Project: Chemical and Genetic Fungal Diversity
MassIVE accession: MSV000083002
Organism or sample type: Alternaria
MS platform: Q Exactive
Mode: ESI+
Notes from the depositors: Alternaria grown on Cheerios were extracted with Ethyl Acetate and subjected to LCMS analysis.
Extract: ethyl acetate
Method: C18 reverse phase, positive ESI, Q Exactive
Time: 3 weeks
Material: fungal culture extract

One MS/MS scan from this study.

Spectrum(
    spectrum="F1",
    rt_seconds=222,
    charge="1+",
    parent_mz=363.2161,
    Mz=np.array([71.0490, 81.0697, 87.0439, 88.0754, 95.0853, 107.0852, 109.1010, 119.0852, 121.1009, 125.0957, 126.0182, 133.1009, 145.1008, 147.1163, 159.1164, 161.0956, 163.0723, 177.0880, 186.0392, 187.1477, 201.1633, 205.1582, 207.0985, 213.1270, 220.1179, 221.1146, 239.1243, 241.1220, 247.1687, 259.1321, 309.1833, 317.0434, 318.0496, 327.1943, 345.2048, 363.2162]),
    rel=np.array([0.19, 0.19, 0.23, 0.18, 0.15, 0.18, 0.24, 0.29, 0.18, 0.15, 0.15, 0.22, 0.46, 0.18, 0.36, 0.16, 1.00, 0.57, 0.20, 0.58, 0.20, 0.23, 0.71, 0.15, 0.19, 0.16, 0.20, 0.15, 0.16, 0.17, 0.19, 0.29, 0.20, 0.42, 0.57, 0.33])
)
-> Losses from the precursor: H2O to 345.2048, 2 H2O to 327.1943, C6H10O5 to 201.1633. Likely formula C21H30O5 ([M+H]+, ion C21H31O5+). A better scan would help confirm this.
